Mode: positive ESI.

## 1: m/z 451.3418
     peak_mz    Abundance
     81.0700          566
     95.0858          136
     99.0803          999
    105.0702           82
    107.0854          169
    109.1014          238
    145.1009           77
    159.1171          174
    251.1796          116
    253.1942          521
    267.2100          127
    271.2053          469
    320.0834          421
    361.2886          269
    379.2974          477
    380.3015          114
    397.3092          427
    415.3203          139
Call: Ion formula probably C27H47O5+. Class: Steroids and steroid derivatives. Retention 3.9 min.
Peak assignments: m/z 415.3203 C27H43O3+; m/z 397.3092 C27H41O2+; m/z 361.2886 C27H37+; m/z 159.1171 C12H15+; m/z 145.1009 C11H13+; m/z 109.1014 C8H13+; m/z 107.0854 C8H11+; m/z 105.0702 C8H9+; m/z 99.0803 C6H11O+; m/z 95.0858 C7H11+; m/z 81.0700 C6H9+

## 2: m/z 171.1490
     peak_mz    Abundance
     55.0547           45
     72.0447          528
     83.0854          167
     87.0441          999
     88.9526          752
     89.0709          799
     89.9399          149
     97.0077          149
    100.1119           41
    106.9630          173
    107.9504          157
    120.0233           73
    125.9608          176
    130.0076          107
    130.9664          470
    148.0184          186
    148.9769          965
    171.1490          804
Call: C9H19N2O+; most likely C9H18N2O as [M+H]+. No structure assigned. Much of the strong signal is not assigned to this ion. Retention 4.0 min.

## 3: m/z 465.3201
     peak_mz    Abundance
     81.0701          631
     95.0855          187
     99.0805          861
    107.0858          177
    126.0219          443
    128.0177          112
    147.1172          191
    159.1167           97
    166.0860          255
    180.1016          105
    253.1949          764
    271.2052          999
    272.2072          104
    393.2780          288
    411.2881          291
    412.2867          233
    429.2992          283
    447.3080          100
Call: Precursor loses 2 H2O to 429.2992, 3 H2O to 411.2881. Small ions: 159.1167 C12H15+, 147.1172 C11H15+, 107.0858 C8H11+, 99.0805 C6H11O+, 95.0855 C7H11+, 81.0701 C6H9+. No confident formula. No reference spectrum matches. Retention 4.0 min.

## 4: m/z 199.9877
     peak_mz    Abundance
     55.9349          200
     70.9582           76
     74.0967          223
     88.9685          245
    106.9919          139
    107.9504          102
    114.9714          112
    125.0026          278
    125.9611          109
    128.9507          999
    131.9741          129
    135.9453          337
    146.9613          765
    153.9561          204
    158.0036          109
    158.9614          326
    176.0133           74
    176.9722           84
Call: Reads as inorganic or metal-containing ion. Retention 4.0 min.

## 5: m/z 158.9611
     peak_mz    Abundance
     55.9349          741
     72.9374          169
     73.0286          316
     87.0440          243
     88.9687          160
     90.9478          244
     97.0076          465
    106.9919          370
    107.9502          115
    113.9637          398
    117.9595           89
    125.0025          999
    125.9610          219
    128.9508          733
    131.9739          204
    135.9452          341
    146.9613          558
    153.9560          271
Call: Reads as inorganic or metal-containing ion. Retention 4.1 min.

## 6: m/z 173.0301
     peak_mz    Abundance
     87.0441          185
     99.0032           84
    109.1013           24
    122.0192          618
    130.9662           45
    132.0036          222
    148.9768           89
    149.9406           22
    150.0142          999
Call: Reads as inorganic or metal-containing ion. This scan alone may not settle the call. Retention 4.1 min.

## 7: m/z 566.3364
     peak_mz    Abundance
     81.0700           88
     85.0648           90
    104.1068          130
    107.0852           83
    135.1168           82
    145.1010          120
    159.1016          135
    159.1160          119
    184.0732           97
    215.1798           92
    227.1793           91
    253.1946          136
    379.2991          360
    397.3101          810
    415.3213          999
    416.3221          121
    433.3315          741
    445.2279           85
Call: Ion formula probably C27H52NO9S+. Retention 4.1 min.

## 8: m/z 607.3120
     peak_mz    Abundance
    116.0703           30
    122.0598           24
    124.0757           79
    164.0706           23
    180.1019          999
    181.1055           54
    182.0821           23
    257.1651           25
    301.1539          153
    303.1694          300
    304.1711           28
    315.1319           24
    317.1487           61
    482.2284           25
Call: Ion formula probably C33H43N4O7+. Retention 4.1 min.
Peak assignments: m/z 317.1487 C17H21N2O4+; m/z 303.1694 C17H23N2O3+; m/z 301.1539 C17H21N2O3+; m/z 180.1019 C10H14NO2+; m/z 124.0757 C7H10NO+

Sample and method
Sample origin: Mus musculus
Mass spectrometer: Q Exactive
Preparation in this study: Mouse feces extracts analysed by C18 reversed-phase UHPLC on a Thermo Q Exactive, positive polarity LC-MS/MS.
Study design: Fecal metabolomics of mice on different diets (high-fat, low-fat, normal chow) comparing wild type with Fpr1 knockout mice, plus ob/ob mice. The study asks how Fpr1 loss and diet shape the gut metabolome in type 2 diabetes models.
Medium: high-fat diet
Material: feces
Title: SEED - Fpr1
Tags: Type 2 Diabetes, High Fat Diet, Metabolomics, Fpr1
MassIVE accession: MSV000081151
